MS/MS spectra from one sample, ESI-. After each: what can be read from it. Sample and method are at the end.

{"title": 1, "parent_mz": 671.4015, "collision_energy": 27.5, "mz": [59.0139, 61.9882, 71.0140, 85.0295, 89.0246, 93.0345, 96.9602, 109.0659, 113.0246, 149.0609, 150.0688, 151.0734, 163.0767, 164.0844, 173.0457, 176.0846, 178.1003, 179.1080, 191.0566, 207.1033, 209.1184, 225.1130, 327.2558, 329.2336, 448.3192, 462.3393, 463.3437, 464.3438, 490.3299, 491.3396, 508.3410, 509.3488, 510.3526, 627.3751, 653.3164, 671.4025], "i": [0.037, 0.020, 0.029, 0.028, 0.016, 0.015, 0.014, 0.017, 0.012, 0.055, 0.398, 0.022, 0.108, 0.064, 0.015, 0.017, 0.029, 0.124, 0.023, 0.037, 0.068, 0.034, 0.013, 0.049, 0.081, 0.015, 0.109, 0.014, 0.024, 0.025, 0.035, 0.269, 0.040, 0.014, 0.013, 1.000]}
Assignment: Ion C35H59O12-, likely [M-H]- of C35H60O12; structure open. Confidence 0.88.
Assigned peaks: 671.4025 C35H59O12- (precursor); 509.3488 C29H49O7-; 491.3396 C29H47O6-; 463.3437 C28H47O5-; 448.3192 C27H44O5-•; 329.2336 C18H33O5-; 225.1130 C12H17O4-; 209.1184 C12H17O3-; 207.1033 C12H15O3-; 191.0566 C7H11O6-; 179.1080 C11H15O2-; 164.0844 C10H12O2-•; 163.0767 C10H11O2-; 150.0688 C9H10O2-•; 149.0609 C9H9O2-; 109.0659 C7H9O-; 89.0246 C3H5O3-; 85.0295 C4H5O2-; 71.0140 C3H3O2-; 59.0139 C2H3O2-

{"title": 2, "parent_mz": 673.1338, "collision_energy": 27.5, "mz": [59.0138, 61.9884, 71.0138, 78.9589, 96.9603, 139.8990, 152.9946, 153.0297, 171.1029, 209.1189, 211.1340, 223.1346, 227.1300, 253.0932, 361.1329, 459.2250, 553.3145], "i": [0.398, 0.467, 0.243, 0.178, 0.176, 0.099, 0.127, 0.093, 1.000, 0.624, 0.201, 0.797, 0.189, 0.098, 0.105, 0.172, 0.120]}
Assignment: By mass alone: 171.1029 C9H15O3-, 71.0138 C3H3O2-, 59.0138 C2H3O2-. Formula: undetermined. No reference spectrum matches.

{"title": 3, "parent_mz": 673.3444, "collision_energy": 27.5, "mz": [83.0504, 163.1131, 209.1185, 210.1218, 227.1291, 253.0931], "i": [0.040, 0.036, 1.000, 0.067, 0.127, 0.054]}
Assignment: Tentative composition C33H53O14-. Confidence 0.75.
Assigned peaks: 253.0931 C9H17O8-; 227.1291 C12H19O4-; 209.1185 C12H17O3-; 83.0504 C5H7O-

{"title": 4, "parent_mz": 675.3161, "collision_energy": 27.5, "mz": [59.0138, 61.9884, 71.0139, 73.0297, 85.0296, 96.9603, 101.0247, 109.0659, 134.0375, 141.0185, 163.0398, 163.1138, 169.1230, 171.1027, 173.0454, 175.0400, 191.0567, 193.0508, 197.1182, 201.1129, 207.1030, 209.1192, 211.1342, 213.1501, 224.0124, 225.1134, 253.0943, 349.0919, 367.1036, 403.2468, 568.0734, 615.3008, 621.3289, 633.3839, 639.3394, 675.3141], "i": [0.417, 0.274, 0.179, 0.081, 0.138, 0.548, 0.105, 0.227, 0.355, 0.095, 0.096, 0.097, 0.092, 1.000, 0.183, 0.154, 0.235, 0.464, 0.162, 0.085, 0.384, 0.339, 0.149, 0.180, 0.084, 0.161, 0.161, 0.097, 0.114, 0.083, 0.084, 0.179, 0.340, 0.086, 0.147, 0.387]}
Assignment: Mass differences fit HCl to 639.3394. By mass alone: 171.1027 C9H15O3-, 109.0659 C7H9O-, 101.0247 C4H5O3-, 85.0296 C4H5O2-, 73.0297 C3H5O2-, 71.0139 C3H3O2-, 59.0138 C2H3O2-. Formula: undetermined. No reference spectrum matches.

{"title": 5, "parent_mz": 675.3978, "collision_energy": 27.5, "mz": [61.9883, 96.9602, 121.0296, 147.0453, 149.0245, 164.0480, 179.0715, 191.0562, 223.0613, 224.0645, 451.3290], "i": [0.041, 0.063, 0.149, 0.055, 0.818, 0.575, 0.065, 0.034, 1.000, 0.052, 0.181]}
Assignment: Candidate ion formulas, none certain: C35H55N4O9-, score 0.12. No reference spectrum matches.

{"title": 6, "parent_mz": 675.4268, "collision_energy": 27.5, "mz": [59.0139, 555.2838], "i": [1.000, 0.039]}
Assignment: By mass alone: 59.0139 C2H3O2-. Candidate ion formulas, none certain: C34H63N2O9S-, score 0.15. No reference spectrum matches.

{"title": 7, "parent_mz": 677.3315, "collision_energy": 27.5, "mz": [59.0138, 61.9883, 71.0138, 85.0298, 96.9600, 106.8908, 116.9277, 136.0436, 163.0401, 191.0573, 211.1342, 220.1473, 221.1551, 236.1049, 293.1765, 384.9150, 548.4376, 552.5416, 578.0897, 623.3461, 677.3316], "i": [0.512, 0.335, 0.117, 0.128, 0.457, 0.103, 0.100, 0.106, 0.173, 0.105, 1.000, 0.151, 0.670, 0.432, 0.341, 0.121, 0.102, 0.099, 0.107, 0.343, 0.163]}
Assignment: By mass alone: 85.0298 C4H5O2-, 71.0138 C3H3O2-, 59.0138 C2H3O2-. Formula: undetermined. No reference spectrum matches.

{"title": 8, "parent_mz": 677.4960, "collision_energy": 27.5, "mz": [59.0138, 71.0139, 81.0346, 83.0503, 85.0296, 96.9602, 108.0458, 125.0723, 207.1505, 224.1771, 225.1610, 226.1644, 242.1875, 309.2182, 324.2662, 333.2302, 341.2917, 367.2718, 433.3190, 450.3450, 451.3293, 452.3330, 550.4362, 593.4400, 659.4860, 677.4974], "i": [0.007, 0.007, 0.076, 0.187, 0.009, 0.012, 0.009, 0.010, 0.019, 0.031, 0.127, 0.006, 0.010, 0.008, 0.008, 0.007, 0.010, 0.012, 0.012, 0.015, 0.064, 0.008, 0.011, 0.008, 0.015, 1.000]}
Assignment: Tentative composition C36H65N6O6-. Confidence 0.81.
Assigned peaks: 677.4974 C36H65N6O6- (precursor); 659.4860 C36H63N6O5- (loss of H2O); 593.4400 C31H57N6O5- (loss of C5H8O); 451.3293 C24H43N4O4-; 450.3450 C24H44N5O3-; 433.3190 C24H41N4O3-; 367.2718 C19H35N4O3-; 324.2662 C18H34N3O2-; 309.2182 C17H29N2O3-; 242.1875 C12H24N3O2-; 225.1610 C12H21N2O2-; 224.1771 C12H22N3O-; 207.1505 C12H19N2O-; 125.0723 C6H9N2O-; 108.0458 C6H6NO-; 85.0296 C4H5O2-; 83.0503 C5H7O-; 81.0346 C5H5O-

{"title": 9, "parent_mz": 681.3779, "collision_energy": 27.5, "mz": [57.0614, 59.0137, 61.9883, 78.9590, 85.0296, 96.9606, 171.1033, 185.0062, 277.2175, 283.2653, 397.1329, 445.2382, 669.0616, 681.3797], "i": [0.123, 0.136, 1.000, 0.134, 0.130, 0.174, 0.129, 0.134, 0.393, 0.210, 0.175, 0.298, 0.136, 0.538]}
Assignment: By mass alone: 171.1033 C9H15O3-, 85.0296 C4H5O2-, 59.0137 C2H3O2-. Formula: undetermined. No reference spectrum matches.

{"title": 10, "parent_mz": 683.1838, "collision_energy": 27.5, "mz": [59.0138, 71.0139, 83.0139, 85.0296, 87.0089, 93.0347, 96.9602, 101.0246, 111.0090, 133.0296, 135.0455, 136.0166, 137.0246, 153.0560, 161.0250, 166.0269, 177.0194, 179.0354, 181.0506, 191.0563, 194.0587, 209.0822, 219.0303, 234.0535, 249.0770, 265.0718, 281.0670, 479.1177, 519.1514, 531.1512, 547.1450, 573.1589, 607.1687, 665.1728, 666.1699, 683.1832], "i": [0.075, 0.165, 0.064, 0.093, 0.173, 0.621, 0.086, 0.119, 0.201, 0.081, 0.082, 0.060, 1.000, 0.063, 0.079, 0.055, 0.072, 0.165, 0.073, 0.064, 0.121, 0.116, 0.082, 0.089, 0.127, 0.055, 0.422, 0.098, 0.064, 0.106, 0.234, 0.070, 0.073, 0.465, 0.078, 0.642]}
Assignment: Ion C30H35O18-, likely [M-H]- of C30H36O18; structure open. Confidence 0.84.
Assigned peaks: 683.1832 C30H35O18- (precursor); 665.1728 C30H33O17- (loss of H2O); 607.1687 C28H31O15- (loss of C2H4O3); 531.1512 C26H27O12-; 519.1514 C25H27O12-; 281.0670 C13H13O7-; 265.0718 C13H13O6-; 249.0770 C13H13O5-; 219.0303 C11H7O5-; 209.0822 C11H13O4-; 194.0587 C10H10O4-•; 191.0563 C7H11O6-; 181.0506 C9H9O4-; 179.0354 C9H7O4-; 177.0194 C9H5O4-; 161.0250 C9H5O3-; 153.0560 C8H9O3-; 137.0246 C7H5O3-; 135.0455 C8H7O2-; 133.0296 C8H5O2-; 111.0090 C5H3O3-; 101.0246 C4H5O3-; 93.0347 C6H5O-; 87.0089 C3H3O3-; 85.0296 C4H5O2-; 83.0139 C4H3O2-; 71.0139 C3H3O2-; 59.0138 C2H3O2-

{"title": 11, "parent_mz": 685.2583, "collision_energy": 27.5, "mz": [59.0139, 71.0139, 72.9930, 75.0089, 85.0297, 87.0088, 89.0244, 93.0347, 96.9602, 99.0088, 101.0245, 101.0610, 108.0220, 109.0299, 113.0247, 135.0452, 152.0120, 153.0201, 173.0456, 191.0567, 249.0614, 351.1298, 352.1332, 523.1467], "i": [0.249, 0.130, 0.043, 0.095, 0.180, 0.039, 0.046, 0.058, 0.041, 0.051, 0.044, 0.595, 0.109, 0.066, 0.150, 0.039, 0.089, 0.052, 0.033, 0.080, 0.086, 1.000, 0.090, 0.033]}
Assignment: By mass alone: 113.0247 C5H5O3-, 109.0299 C6H5O2-, 101.0610 C5H9O2-, 99.0088 C4H3O3-, 93.0347 C6H5O-, 85.0297 C4H5O2-, 75.0089 C2H3O3-, 71.0139 C3H3O2-, 59.0139 C2H3O2-. Candidate ion formulas, none certain: C28H45O19-, score 0.26. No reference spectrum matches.

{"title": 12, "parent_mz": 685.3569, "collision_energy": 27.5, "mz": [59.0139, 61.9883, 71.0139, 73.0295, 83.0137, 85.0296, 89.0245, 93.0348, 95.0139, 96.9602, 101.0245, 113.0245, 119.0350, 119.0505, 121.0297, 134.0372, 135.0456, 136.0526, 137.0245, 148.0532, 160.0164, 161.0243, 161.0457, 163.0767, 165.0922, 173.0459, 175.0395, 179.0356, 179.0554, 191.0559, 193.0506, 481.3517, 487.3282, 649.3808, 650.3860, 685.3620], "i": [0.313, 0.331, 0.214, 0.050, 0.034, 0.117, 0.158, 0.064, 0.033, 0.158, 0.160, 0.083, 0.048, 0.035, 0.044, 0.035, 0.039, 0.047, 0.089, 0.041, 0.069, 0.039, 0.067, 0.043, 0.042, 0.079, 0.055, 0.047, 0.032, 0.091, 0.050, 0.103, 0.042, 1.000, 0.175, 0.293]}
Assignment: Mass differences fit HCl to 649.3808. By mass alone: 173.0459 C7H9O5-, 161.0457 C6H9O5-, 113.0245 C5H5O3-, 101.0245 C4H5O3-, 93.0348 C6H5O-, 89.0245 C3H5O3-, 85.0296 C4H5O2-, 71.0139 C3H3O2-, 59.0139 C2H3O2-. Formula: undetermined. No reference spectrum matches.

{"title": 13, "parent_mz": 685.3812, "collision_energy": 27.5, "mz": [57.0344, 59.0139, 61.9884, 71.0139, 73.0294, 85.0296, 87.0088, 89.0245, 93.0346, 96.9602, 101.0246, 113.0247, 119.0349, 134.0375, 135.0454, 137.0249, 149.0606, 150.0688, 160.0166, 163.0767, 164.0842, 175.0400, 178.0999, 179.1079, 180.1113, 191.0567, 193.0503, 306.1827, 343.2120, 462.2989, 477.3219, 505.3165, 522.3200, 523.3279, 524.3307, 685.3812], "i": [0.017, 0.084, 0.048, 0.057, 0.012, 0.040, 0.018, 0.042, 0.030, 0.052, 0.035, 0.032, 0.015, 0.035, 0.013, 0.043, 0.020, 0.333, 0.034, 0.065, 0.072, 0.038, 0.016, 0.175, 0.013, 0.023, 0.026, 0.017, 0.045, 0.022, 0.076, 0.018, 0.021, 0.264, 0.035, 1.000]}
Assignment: Tentative composition C35H57O13-. Confidence 0.81.
Assigned peaks: 685.3812 C35H57O13- (precursor); 523.3279 C29H47O8-; 505.3165 C29H45O7-; 477.3219 C28H45O6-; 193.0503 C10H9O4-; 191.0567 C7H11O6-; 179.1079 C11H15O2-; 175.0400 C10H7O3-; 164.0842 C10H12O2-•; 163.0767 C10H11O2-; 150.0688 C9H10O2-•; 149.0606 C9H9O2-; 137.0249 C7H5O3-; 134.0375 C8H6O2-•; 119.0349 C4H7O4-; 113.0247 C5H5O3-; 101.0246 C4H5O3-; 93.0346 C6H5O-; 89.0245 C3H5O3-; 87.0088 C3H3O3-; 85.0296 C4H5O2-; 71.0139 C3H3O2-; 59.0139 C2H3O2-; 57.0344 C3H5O-

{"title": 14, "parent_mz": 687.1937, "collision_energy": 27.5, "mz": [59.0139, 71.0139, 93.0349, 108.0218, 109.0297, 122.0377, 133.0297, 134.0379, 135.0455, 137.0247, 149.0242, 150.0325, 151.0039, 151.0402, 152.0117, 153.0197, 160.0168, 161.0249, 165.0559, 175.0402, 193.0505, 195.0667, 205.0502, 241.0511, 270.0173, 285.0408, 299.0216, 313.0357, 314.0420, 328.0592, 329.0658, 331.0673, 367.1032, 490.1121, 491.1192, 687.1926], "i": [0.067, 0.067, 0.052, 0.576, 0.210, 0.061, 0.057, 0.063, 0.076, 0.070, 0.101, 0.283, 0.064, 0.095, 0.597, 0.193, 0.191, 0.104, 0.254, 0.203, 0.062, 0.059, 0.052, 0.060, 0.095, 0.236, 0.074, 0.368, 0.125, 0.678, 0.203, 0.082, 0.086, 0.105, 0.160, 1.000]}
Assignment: Ion C33H35O16-, likely [M-H]- of C33H36O16; structure open. Confidence 0.75.
Assigned peaks: 687.1926 C33H35O16- (precursor); 491.1192 C23H23O12-; 490.1121 C23H22O12-•; 367.1032 C17H19O9-; 331.0673 C13H15O10-; 328.0592 C17H12O7-•; 313.0357 C16H9O7-; 285.0408 C15H9O6-; 241.0511 C14H9O4-; 205.0502 C11H9O4-; 195.0667 C10H11O4-; 193.0505 C10H9O4-; 175.0402 C10H7O3-; 165.0559 C9H9O3-; 161.0249 C9H5O3-; 153.0197 C7H5O4-; 152.0117 C7H4O4-•; 151.0402 C8H7O3-; 150.0325 C8H6O3-•; 149.0242 C8H5O3-; 137.0247 C7H5O3-; 135.0455 C8H7O2-; 133.0297 C8H5O2-; 109.0297 C6H5O2-; 108.0218 C6H4O2-•; 93.0349 C6H5O-; 71.0139 C3H3O2-; 59.0139 C2H3O2-

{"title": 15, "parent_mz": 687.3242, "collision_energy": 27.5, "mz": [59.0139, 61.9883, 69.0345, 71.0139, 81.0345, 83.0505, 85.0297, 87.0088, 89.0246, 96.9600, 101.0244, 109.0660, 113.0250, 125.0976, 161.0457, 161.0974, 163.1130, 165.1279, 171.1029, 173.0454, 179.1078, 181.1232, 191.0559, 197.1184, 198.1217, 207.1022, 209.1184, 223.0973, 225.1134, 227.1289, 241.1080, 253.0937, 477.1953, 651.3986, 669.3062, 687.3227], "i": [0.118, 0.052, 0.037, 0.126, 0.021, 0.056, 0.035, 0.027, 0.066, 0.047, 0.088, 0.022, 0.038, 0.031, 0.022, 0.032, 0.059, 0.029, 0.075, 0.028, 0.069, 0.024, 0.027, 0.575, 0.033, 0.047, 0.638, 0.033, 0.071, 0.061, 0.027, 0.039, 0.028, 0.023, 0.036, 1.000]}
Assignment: Ion C33H51O15-, likely [M-H]- of C33H52O15; structure open. Confidence 0.85.
Assigned peaks: 687.3227 C33H51O15- (precursor); 253.0937 C9H17O8-; 241.1080 C12H17O5-; 227.1289 C12H19O4-; 225.1134 C12H17O4-; 223.0973 C12H15O4-; 209.1184 C12H17O3-; 207.1022 C12H15O3-; 197.1184 C11H17O3-; 191.0559 C7H11O6-; 179.1078 C11H15O2-; 173.0454 C7H9O5-; 171.1029 C9H15O3-; 165.1279 C11H17O-; 163.1130 C11H15O-; 161.0974 C11H13O-; 125.0976 C8H13O-; 113.0250 C5H5O3-; 101.0244 C4H5O3-; 89.0246 C3H5O3-; 87.0088 C3H3O3-; 85.0297 C4H5O2-; 83.0505 C5H7O-; 71.0139 C3H3O2-; 69.0345 C4H5O-; 59.0139 C2H3O2-

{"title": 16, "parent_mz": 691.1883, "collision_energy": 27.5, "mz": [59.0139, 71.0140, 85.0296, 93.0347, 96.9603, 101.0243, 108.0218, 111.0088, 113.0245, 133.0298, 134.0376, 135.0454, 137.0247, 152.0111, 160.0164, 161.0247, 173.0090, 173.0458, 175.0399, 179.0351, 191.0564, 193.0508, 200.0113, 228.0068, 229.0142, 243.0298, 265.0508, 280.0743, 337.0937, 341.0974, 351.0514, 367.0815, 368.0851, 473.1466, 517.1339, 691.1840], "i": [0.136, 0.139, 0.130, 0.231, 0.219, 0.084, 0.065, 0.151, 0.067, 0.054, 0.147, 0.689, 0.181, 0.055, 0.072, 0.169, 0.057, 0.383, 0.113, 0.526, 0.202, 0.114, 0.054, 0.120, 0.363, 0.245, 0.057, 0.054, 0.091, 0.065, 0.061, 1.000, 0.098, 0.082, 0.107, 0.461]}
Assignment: Ion C32H35O17-, likely [M-H]- of C32H36O17; structure open. Confidence 0.81.
Assigned peaks: 691.1840 C32H35O17- (precursor); 473.1466 C24H25O10-; 351.0514 C19H11O7-; 337.0937 C16H17O8-; 265.0508 C16H9O4-; 243.0298 C13H7O5-; 193.0508 C10H9O4-; 191.0564 C7H11O6-; 179.0351 C9H7O4-; 175.0399 C10H7O3-; 173.0458 C7H9O5-; 173.0090 C6H5O6-; 161.0247 C9H5O3-; 137.0247 C7H5O3-; 135.0454 C8H7O2-; 134.0376 C8H6O2-•; 133.0298 C8H5O2-; 113.0245 C5H5O3-; 111.0088 C5H3O3-; 101.0243 C4H5O3-; 93.0347 C6H5O-; 85.0296 C4H5O2-; 71.0140 C3H3O2-; 59.0139 C2H3O2-

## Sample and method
Species named by the depositors: Phyllostachys edulis
Mass spectrometer: Q Exactive
Study: Reference metabolome of Phyllostachys edulis, several tissues, redundant spectra removed
